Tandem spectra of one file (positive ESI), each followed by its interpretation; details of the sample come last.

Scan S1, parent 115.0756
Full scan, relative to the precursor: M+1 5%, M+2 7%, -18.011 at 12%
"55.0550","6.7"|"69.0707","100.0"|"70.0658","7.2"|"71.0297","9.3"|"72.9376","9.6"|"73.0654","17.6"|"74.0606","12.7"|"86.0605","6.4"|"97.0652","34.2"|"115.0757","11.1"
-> Fragments with one fitting formula: 86.0605 C4H8NO+, 74.0606 C3H8NO+, 73.0654 C4H9O+, 70.0658 C4H8N+, 69.0707 C5H9+, 55.0550 C4H7+. It comes off at 0.1 min. Energy setting: 30.

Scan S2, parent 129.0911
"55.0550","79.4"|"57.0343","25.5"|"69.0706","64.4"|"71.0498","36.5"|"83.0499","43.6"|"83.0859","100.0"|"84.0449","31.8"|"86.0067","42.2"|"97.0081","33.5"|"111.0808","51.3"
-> Fragments with one fitting formula: 84.0449 C4H6NO+, 83.0859 C6H11+, 83.0499 C5H7O+, 71.0498 C4H7O+, 69.0706 C5H9+, 57.0343 C3H5O+, 55.0550 C4H7+. Possible markers: 84.0449 (glutamate or glutamine fragment). The spectrum may be mixed. It comes off at 0.1 min. Energy setting: 30.

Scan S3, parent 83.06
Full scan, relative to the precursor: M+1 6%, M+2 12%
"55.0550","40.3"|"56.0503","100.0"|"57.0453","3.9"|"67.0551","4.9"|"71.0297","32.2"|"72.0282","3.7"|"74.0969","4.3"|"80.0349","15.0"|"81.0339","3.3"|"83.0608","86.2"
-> Fragments with one fitting formula: 56.0503 C3H6N+, 55.0550 C4H7+. It comes off at 0.1 min. Energy setting: 30.

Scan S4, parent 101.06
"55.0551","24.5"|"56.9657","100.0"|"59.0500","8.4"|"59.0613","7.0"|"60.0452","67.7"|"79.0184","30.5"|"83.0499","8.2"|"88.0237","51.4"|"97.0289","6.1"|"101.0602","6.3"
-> Fragments with one fitting formula: 83.0499 C5H7O+, 60.0452 C2H6NO+, 59.0613 C2H7N2+, 59.0500 C3H7O+, 55.0551 C4H7+. The spectrum may be mixed. It comes off at 0.1 min. Energy setting: 30.

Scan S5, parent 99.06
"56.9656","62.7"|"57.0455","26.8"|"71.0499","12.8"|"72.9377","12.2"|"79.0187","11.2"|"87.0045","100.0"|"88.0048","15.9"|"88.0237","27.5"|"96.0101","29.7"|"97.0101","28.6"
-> Unassigned. The spectrum may be mixed. It comes off at 0.1 min. Energy setting: 30.

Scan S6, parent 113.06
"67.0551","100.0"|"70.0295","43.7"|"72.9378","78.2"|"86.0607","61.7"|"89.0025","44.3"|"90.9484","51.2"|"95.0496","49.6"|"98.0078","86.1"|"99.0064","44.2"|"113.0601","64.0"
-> Fragments with one fitting formula: 70.0295 C3H4NO+, 67.0551 C5H7+. The spectrum may be mixed. It comes off at 0.1 min. Energy setting: 30.

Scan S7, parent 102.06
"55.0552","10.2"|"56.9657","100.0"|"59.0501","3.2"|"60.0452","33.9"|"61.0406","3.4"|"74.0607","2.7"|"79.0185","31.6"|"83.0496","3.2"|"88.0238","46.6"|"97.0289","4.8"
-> No confident match or formula. The spectrum may be mixed. It comes off at 0.1 min. Energy setting: 30.

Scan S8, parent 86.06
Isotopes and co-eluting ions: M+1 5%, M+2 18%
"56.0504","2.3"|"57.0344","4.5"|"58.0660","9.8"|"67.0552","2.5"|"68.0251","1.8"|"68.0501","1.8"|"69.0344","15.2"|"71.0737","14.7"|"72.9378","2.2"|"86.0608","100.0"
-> Fragments with one fitting formula: 69.0344 C4H5O+, 68.0501 C4H6N+, 58.0660 C3H8N+, 57.0344 C3H5O+, 56.0504 C3H6N+. It comes off at 0.1 min. Energy setting: 30.

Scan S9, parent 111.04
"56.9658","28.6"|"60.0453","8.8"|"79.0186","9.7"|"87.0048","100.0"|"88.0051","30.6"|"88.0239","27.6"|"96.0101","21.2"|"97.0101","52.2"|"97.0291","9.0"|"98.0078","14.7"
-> Fragments with one fitting formula: 60.0453 C2H6NO+. The spectrum may be mixed. It comes off at 0.1 min. Energy setting: 30.

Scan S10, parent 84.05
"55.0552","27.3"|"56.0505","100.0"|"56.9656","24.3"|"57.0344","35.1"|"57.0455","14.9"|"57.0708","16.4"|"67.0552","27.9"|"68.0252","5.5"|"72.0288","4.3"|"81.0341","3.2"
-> No annotation. It comes off at 0.1 min. Energy setting: 30.

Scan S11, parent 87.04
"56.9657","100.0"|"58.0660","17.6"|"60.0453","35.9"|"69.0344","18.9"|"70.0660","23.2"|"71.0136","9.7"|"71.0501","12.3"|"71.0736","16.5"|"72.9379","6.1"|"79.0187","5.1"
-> Not annotated. It comes off at 0.1 min. Energy setting: 30.

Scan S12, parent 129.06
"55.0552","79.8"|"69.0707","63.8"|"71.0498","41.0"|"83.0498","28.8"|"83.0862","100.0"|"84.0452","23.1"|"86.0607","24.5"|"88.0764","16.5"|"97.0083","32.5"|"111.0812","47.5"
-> Fragments with one fitting formula: 83.0862 C6H11+, 69.0707 C5H9+, 55.0552 C4H7+. It comes off at 0.1 min. Energy setting: 30.

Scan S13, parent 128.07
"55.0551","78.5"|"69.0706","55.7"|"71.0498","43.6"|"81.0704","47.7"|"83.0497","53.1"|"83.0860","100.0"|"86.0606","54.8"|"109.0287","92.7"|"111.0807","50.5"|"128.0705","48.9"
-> Fragments with one fitting formula: 86.0606 C4H8NO+, 83.0497 C5H7O+, 81.0704 C6H9+, 71.0498 C4H7O+, 69.0706 C5H9+, 55.0551 C4H7+. The spectrum may be mixed. It comes off at 0.1 min. Energy setting: 30.

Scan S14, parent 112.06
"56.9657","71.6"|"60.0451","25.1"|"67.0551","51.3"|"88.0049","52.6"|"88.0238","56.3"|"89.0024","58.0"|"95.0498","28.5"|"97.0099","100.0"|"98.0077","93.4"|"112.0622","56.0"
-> Fragments with one fitting formula: 60.0451 C2H6NO+. The spectrum may be mixed. It comes off at 0.1 min. Energy setting: 30.

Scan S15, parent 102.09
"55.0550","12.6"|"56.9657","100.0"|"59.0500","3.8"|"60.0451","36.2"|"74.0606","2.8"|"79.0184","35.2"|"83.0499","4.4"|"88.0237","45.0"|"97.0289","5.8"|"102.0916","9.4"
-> Unassigned. The spectrum may be mixed. It comes off at 0.2 min. Energy setting: 30.

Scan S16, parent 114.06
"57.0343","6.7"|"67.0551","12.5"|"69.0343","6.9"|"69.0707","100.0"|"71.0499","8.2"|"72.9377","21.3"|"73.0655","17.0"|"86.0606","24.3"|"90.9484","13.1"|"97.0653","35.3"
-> No annotation. It comes off at 0.2 min. Energy setting: 30.

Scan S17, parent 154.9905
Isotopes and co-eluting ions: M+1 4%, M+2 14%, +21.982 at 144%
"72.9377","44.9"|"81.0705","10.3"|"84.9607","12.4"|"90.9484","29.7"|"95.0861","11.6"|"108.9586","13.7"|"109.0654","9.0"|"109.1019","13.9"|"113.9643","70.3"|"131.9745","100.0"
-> Likely inorganic or metal-containing ion. It comes off at 0.2 min. Energy setting: 30.

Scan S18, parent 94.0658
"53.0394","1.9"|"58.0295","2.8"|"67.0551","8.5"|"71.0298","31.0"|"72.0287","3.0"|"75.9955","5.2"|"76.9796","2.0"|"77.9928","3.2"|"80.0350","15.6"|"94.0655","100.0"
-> Fragments with one fitting formula: 67.0551 C5H7+, 53.0394 C4H5+. The spectrum may be mixed. It comes off at 0.2 min. Energy setting: 30.

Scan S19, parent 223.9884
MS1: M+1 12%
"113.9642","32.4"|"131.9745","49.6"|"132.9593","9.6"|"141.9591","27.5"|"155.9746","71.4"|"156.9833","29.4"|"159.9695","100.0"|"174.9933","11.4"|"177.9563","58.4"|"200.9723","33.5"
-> Likely inorganic or metal-containing ion. It comes off at 0.2 min. Energy setting: 30.

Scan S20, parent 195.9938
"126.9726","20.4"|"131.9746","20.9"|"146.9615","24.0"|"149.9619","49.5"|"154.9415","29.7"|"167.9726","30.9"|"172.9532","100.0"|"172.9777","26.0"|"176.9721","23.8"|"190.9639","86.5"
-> Likely inorganic or metal-containing ion. The spectrum may be mixed. It comes off at 0.2 min. Energy setting: 30.

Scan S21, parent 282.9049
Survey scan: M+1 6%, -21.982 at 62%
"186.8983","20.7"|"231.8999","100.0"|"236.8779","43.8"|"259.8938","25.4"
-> Likely inorganic or metal-containing ion. It comes off at 0.2 min. Energy setting: 30.

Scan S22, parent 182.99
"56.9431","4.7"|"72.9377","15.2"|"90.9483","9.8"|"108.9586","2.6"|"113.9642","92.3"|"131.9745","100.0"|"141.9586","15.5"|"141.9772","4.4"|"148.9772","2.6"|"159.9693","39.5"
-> Likely inorganic or metal-containing ion. It comes off at 0.2 min. Energy setting: 30.

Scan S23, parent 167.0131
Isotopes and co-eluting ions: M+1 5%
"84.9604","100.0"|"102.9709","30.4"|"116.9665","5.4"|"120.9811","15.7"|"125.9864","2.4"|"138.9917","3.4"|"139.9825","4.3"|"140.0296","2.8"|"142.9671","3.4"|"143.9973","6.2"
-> Likely inorganic or metal-containing ion. It comes off at 0.2 min. Energy setting: 30.

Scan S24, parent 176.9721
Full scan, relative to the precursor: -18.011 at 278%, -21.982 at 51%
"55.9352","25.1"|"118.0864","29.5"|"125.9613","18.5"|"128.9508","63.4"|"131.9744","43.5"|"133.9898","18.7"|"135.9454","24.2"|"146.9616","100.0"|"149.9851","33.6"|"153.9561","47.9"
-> Likely inorganic or metal-containing ion. It comes off at 0.2 min. Energy setting: 30.

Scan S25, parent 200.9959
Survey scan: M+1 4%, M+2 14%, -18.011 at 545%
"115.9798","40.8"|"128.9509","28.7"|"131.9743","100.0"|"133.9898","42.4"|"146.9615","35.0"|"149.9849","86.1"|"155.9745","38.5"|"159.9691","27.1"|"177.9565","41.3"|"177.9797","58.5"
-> Likely inorganic or metal-containing ion. It comes off at 0.2 min. Energy setting: 30.

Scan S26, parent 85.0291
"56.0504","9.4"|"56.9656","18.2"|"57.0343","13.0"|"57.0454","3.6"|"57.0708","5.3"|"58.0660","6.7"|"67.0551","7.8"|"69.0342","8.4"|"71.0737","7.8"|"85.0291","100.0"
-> Fragments with one fitting formula: 69.0342 C4H5O+, 57.0343 C3H5O+. The spectrum may be mixed. It comes off at 0.2 min. Energy setting: 30.

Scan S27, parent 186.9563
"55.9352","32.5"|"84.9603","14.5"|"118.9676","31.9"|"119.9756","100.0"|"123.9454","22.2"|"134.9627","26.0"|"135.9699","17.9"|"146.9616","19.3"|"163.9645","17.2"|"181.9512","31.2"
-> Likely inorganic or metal-containing ion. It comes off at 0.2 min. Energy setting: 30.

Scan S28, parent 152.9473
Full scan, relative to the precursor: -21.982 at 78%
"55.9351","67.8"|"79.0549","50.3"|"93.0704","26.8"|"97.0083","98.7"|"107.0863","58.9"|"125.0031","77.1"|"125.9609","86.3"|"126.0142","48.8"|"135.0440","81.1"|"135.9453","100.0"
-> Not annotated. It comes off at 0.2 min. Energy setting: 30.

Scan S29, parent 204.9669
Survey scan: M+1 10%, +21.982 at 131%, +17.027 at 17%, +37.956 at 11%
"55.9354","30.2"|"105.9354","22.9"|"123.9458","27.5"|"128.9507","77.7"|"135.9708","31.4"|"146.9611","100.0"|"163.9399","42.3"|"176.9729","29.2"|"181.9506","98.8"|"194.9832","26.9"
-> Likely inorganic or metal-containing ion. It comes off at 0.2 min. Energy setting: 30.

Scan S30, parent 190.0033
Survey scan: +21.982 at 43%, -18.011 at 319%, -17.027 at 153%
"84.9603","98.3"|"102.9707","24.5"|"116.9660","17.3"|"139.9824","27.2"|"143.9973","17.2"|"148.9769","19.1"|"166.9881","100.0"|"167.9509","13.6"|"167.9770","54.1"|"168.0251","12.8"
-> Likely inorganic or metal-containing ion. It comes off at 0.2 min. Energy setting: 30.

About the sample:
Organism: Zea mays
Mass spectrometer: Thermo Q Exactive Orbitrap
Treatment: control temperature (normal day / normal night)
Material: Maize kernel
Time: 16 days after pollination
Method: positive mode
This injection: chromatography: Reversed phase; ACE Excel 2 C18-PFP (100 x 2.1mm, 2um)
Dataset: 2014 Biotron Experiment Metabolites
Repository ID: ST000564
